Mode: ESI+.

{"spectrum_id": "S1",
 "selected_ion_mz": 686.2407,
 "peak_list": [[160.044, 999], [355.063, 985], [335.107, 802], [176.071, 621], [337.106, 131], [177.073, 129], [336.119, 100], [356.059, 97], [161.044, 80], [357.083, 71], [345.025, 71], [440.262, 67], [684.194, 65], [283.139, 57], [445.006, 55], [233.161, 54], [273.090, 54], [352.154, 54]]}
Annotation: Tentative composition C32H40N5O8S2+. This ion alone may not settle the call. Eluted at 3.8 min.
Peaks: m/z 445.006 C20H13O8S2+; m/z 176.071 C10H10NO2+; m/z 160.044 C6H10NO2S+

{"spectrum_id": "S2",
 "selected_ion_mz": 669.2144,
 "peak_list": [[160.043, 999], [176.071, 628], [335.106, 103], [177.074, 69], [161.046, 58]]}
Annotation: Tentative composition C32H37N4O8S2+. Eluted at 3.8 min.
Candidates for C16H18N2O4S [2M+H]+, with the chance of each: Penicillin G, CC1(C)SC2C(NC(=O)Cc3ccccc3)C(=O)N2C1C(=O)O, p=30%; not listed, p=70%
Peaks: m/z 176.071 C10H10NO2+; m/z 160.043 C6H10NO2S+

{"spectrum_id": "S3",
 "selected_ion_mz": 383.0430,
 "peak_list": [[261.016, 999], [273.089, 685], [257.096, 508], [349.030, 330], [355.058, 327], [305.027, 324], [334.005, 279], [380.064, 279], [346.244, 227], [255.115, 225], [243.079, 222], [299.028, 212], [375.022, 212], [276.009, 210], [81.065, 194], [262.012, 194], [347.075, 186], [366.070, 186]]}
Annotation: Formula: undetermined. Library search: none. Eluted at 3.8 min.

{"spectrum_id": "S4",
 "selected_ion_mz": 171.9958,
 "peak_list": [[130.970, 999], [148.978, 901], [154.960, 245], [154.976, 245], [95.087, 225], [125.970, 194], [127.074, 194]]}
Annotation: Likely inorganic or metal-containing ion. A better scan would help confirm this. Eluted at 3.9 min.

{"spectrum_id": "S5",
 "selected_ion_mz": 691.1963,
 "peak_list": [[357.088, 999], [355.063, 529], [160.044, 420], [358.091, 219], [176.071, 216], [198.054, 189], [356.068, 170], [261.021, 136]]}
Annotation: Tentative composition C32H36N4NaO8S2+. This ion alone may not settle the call. Eluted at 3.8 min.
Peaks: m/z 160.044 C6H10NO2S+

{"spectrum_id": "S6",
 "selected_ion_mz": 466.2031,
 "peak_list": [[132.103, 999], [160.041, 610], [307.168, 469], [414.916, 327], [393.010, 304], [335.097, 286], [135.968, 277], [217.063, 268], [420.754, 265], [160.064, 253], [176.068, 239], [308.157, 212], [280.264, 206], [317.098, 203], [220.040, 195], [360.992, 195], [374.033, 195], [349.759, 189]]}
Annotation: [M+H]+ of C22H31N3O6S, probably CC1(C)SC(C(NC(=O)Cc2ccccc2)C(=O)NCCCCCC(=O)O)NC1C(=O)O. Eluted at 3.9 min.
Candidates for C22H31N3O6S [M+H]+, with the chance of each: CC1(C)SC(C(NC(=O)Cc2ccccc2)C(=O)NCCCCCC(=O)O)NC1C(=O)O, p=71%; not listed, p=29%
Peaks: m/z 335.097 C17H19O5S+; m/z 176.068 C5H10N3O4+; m/z 160.041 C9H6NO2+; m/z 132.103 C6H14NO2+ (*NCCCCCC(=O)O)

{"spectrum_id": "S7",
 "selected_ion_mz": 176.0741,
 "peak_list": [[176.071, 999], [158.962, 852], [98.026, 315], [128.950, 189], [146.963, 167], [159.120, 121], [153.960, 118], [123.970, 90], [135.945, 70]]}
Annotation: Neutral losses: C6H6 to 98.026. Fragments with one fitting formula: 98.026 C4H4NO2+. Formula: undetermined. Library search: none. Eluted at 3.8 min.

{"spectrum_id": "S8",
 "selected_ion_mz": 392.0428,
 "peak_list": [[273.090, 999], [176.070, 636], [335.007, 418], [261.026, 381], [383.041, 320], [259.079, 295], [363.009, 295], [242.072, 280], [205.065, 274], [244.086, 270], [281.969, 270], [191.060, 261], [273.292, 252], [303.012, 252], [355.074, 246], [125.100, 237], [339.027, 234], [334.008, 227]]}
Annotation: Formula: undetermined. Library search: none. Eluted at 3.7 min.

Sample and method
Species: Homo sapiens
Acquired on: maXis
Preparation in this study: Extraction followed a lab SOP for saliva extraction; LC-MS/MS on a maXis instrument.
Study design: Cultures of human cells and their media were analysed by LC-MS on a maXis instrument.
Material: cell culture
Method: maXis
Data set: Human cell cultures
